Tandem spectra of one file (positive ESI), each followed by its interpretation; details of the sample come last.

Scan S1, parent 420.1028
{73.066, 29} <C4H9O+>
{80.049, 11} <C5H6N+>
{105.070, 11}
{107.048, 16} <C7H7O+>
{107.967, 13}
{133.064, 25} <C9H9O+>
{145.063, 14} <C10H9O+>
{147.080, 32}
{149.021, 9}
{163.076, 49}
{171.138, 18}
{215.127, 12}
{335.126, 100}
{403.223, 12}
Interpretation: Best ion formula, uncertain: C19H16F6NO3+. (p = 0.54). RT 787 s.
Ranked candidates for C19H15F6NO3 [M+H]+: COc1ccc(C(C)=O)cc1CC(=O)Nc1cc(C(F)(F)F)cc(C(F)(F)F)c1: 0.23; something else: 0.77

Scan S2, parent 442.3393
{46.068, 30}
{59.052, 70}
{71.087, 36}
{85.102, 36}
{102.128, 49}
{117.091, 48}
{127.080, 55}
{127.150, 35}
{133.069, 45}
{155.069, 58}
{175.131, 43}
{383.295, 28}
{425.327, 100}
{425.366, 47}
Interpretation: By mass alone: 102.128 C6H16N+, 85.102 C6H13+, 71.087 C5H11+. RT 772 s.

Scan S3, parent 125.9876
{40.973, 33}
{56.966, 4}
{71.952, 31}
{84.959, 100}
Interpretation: Reads as inorganic or metal-containing ion. (p = 0.80). RT 848 s.

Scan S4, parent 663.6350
{100.112, 10} <C6H14N+>
{121.100, 2}
{190.103, 6}
{335.122, 3}
{364.365, 17}
{381.385, 54} <C24H49N2O+>
{439.206, 4}
{495.267, 17}
{551.311, 13}
{607.384, 9}
{645.575, 4}
{645.630, 100} <C42H81N2O2+ (loss of H2O)>
{663.628, 50}
Interpretation: Likely formula C42H82N2O3 ([M+H]+, ion C42H83N2O3+). Likely class: Fatty Acyls. (p = 0.73). RT 798 s.
Ranked candidates: CCCCCCC(O)CCCCCCCCCCC(=O)NCCCCCCNC(=O)CCCCCCCCCCC(O)CCCCCC as [M+H-H2O]+: 0.06; CCCCCCCCC=CCCCCCCCC(=O)NCCCCCCNC(=O)CCCCCCCCCCC(O)CCCCCC as [M+H]+ (in silico): 0.06; something else: 0.88

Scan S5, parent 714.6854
{105.069, 6} <C8H9+>
{385.312, 6} <C26H41O2+>
{386.340, 53} <C26H44NO+>
{403.364, 18} <C26H47N2O+>
{414.371, 43} <C28H48NO+>
{431.394, 14}
{669.612, 5}
{669.626, 4} <C44H81N2O2+ (loss of C2H7N)>
{696.628, 8}
{696.659, 6}
{697.654, 100} <C46H85N2O2+ (loss of NH3)>
{714.687, 3} <precursor>
Interpretation: Likely formula C46H84N2O2 ([M+NH4]+, ion C46H88N3O2+). (p = 0.74). RT 785 s.
Ranked candidates for C46H84N2O2 [M+NH4]+: CCCCCCCCCCCCCCCCCCCC(=O)NCc1cccc(CNC(=O)CCCCCCCCCCCCCCCCC)c1 (in silico): 0.16; something else: 0.84

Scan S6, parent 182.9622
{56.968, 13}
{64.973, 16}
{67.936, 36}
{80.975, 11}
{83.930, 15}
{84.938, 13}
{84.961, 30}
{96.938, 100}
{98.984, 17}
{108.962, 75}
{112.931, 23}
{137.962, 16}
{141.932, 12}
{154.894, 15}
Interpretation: Reads as inorganic or metal-containing ion. (p = 0.80). RT 847 s.

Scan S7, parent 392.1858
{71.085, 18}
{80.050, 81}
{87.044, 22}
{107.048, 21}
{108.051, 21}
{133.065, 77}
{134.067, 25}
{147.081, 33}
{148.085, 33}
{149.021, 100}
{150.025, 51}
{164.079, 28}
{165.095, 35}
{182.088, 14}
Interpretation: By mass alone: 87.044 C4H7O2+, 80.050 C5H6N+, 71.085 C5H11+. RT 842 s.

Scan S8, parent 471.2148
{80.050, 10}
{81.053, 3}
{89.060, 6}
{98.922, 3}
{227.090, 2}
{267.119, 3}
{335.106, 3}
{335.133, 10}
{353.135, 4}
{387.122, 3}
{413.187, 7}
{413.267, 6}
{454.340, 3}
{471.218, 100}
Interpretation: By mass alone: 89.060 C4H9O2+, 80.050 C5H6N+. Possible markers: 89.060 (polyethylene glycol unit). RT 846 s.

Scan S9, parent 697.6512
{105.069, 7} <C8H9+>
{381.379, 5}
{386.338, 46} <C26H44NO+>
{397.367, 5}
{403.364, 14}
{414.368, 50}
{431.400, 22} <C28H51N2O+>
{620.610, 14} <C44H78N+ (loss of C2H7NO2)>
{638.620, 12} <C44H80NO+ (loss of C2H5NO)>
{643.613, 11} <C42H79N2O2+ (loss of C4H6)>
{661.619, 17}
{661.650, 6}
{679.603, 4}
{697.660, 100} <precursor>
Interpretation: Likely formula C46H84N2O2 ([M+H]+, ion C46H85N2O2+). (p = 0.77). RT 790 s.
Ranked candidates for C46H84N2O2 [M+H]+: CCCCCCCCCCCCCCCCCCCC(=O)NCc1cccc(CNC(=O)CCCCCCCCCCCCCCCCC)c1 (in silico): 0.16; something else: 0.84

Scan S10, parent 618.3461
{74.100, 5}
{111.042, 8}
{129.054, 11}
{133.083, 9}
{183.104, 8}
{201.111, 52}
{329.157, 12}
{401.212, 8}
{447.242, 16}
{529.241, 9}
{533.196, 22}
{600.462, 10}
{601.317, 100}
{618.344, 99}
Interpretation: Mass differences fit NH3 to 601.317. Tentative formulas, best first: C37H46F2N3O3+, score 0.13. RT 771 s.

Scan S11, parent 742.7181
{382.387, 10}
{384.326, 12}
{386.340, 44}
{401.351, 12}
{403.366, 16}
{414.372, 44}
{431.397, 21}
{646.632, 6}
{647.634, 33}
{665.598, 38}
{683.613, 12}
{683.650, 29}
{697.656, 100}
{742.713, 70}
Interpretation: Mass differences fit C2H7N to 697.656, C3H9N to 683.650. Tentative formulas, best first: C48H92N3O2+, score 0.55. If C48H92N3O2+: assigned ions: 697.656 C46H85N2O2+, 683.650 C45H83N2O2+, 646.632 C46H80N+, 431.397 C28H51N2O+, 414.372 C28H48NO+, 403.366 C26H47N2O+, 401.351 C26H45N2O+, 386.340 C26H44NO+, 384.326 C26H42NO+. RT 786 s.

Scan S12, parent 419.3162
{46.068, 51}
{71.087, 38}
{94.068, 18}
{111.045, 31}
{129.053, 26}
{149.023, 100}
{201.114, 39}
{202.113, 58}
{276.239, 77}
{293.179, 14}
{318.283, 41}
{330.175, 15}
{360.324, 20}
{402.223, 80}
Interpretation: Likely formula C26H42O4 ([M+H]+, ion C26H43O4+). RT 789 s.

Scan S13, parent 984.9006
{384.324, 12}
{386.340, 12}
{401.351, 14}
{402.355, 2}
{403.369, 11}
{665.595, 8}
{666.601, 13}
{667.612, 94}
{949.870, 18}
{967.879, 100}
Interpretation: Mass differences fit NH3 to 967.879, H2O + NH3 to 949.870. RT 757 s.

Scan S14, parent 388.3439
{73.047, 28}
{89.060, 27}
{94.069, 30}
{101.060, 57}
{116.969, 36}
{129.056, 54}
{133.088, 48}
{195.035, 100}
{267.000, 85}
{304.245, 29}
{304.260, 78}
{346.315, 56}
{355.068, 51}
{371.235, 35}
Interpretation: Best ion formula, uncertain: C22H46NO4+. The call may need more than this one scan. RT 771 s.

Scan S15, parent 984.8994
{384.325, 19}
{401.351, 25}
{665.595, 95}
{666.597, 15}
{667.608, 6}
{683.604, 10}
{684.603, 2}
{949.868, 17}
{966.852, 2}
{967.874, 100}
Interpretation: Mass differences fit NH3 to 967.874, H2O + NH3 to 949.868. RT 782 s.

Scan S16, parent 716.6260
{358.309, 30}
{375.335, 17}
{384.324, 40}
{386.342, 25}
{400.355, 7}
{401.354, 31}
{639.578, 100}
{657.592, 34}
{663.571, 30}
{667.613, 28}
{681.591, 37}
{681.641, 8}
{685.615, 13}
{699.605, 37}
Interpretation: Mass differences fit NH3 to 699.605, H2O + NH3 to 681.591. RT 826 s.

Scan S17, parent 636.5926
{83.090, 2}
{95.089, 2}
{102.130, 3}
{284.274, 4}
{296.261, 3}
{334.347, 9} <C23H44N+>
{352.357, 8} <C23H46NO+>
{352.372, 3}
{395.184, 2}
{600.562, 4}
{618.576, 100} <C40H76NO3+ (loss of H2O)>
{619.452, 7}
{619.620, 8}
{636.586, 73} <precursor>
Interpretation: Best ion formula, uncertain: C40H78NO4+. Likely class: Sphingolipids. (p = 0.83). RT 752 s.

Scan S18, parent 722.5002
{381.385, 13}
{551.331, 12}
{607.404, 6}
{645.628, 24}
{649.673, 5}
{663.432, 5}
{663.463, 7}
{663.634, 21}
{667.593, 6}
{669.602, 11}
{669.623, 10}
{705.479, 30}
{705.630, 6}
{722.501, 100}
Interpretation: Mass differences fit NH3 to 705.479, C3H9N to 663.432. RT 813 s.

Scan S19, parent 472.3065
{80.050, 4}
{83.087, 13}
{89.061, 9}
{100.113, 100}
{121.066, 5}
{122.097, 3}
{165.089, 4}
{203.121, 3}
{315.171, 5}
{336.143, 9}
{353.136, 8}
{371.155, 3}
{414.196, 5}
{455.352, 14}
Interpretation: By mass alone: 100.113 C6H14N+, 89.061 C4H9O2+, 83.087 C6H11+. RT 832 s.

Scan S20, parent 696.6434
{262.251, 8} <C18H32N+>
{280.264, 9} <C18H34NO+>
{355.365, 7}
{381.374, 7} <C25H49O2+>
{524.507, 6} <C33H66NO3+>
{619.592, 21}
{619.616, 23}
{637.623, 31}
{647.633, 12}
{660.619, 19}
{665.654, 6}
{678.636, 93} <C43H84NO4+ (loss of H2O)>
{679.633, 5}
{696.645, 100} <precursor>
Interpretation: Likely the lipid Cer 43:1;O4 (C43H85NO5, [M+H]+). (p = 0.82). RT 799 s.

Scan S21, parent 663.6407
{139.915, 5}
{364.354, 28} <C24H46NO+>
{381.380, 100} <C24H49N2O+>
{495.259, 20}
{645.634, 48} <C42H81N2O2+ (loss of H2O)>
Interpretation: Likely formula C42H82N2O3 ([M+H]+, ion C42H83N2O3+). (p = 0.72). RT 843 s.
Ranked candidates: CCCCCCC(O)CCCCCCCCCCC(=O)NCCCCCCNC(=O)CCCCCCCCCCC(O)CCCCCC as [M+H-H2O]+: 0.06; CCCCCCCCC=CCCCCCCCC(=O)NCCCCCCNC(=O)CCCCCCCCCCC(O)CCCCCC as [M+H]+ (in silico): 0.06; something else: 0.88

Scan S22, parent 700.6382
{282.279, 2}
{355.296, 6}
{358.311, 2}
{384.326, 35} <C26H42NO+>
{386.342, 4} <C26H44NO+>
{400.346, 3}
{401.350, 27} <C26H45N2O+>
{641.593, 2}
{664.594, 5}
{665.596, 100} <C44H77N2O2+ (loss of H2O + NH3)>
{682.627, 11} <C44H80N3O2+ (loss of H2O)>
{682.656, 3}
{683.611, 26} <C44H79N2O3+ (loss of NH3)>
{700.636, 25} <precursor>
Interpretation: Best ion formula, uncertain: C44H82N3O3+. (p = 0.54). RT 774 s.

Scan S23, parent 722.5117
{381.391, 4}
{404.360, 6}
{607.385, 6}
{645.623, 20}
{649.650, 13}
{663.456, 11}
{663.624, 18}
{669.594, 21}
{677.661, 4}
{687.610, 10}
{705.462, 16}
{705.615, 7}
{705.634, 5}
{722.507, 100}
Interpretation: Unknown. RT 807 s.

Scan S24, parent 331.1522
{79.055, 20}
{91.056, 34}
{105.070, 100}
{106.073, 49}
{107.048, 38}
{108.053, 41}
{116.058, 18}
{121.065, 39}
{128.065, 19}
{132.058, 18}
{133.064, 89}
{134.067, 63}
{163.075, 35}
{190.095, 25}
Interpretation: Likely formula C19H22O5 ([M+H]+, ion C19H23O5+). RT 755 s.

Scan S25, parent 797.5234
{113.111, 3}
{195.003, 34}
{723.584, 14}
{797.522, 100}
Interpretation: Best ion formula, uncertain: C42H79NaO10P+. A better scan would help confirm this. (p = 0.74). RT 829 s.

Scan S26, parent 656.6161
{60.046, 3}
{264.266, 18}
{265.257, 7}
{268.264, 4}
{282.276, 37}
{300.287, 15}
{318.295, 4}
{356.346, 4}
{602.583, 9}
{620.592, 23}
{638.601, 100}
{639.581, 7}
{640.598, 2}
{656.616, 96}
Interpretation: Ion formula C40H82NO5+; adduct and structure open. RT 759 s.

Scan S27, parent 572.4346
{45.035, 4} <C2H5O+>
{71.087, 6} <C5H11+>
{85.102, 6} <C6H13+>
{89.061, 17} <C4H9O2+>
{133.088, 12}
{177.107, 9}
{185.190, 24} <C12H25O+>
{555.404, 29}
{555.420, 8}
{572.431, 100} <precursor>
Interpretation: Best ion formula, uncertain: C28H62NO10+. (p = 0.83). RT 755 s.

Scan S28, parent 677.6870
{100.113, 8} <C6H14N+>
{114.131, 2}
{133.084, 2}
{163.079, 5}
{353.131, 3}
{366.376, 3} <C24H48NO+>
{383.398, 18} <C24H51N2O+>
{394.401, 13} <C26H52NO+>
{409.195, 3}
{411.423, 13} <C27H55O2+>
{411.440, 7}
{659.563, 2}
{661.464, 6}
{677.687, 100} <precursor>
Interpretation: Likely formula C44H88N2O2 ([M+H]+, ion C44H89N2O2+). A better scan would help confirm this. (p = 0.80). RT 793 s.
Ranked candidates for C44H88N2O2 [M+H]+: CCCCCCCCCCCCCCCCCCCC(=O)NCCCCCCNC(=O)CCCCCCCCCCCCCCCCC (in silico): 0.12; something else: 0.88

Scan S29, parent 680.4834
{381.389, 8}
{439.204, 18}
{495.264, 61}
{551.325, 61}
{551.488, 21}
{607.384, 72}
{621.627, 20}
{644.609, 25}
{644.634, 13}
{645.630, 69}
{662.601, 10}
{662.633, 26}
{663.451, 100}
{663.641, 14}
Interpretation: Best ion formula, uncertain: C35H68NO11+. The selected precursor is its M+2 isotope peak. (p = 0.52). RT 817 s.

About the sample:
Source given for the study: unidentified soil organisms
Mass spectrometer: TripleTOF 5600
Method: positive mode, TripleTOF 5600
Material: soil
Dataset: Nitrogen deposition soil samples
Repository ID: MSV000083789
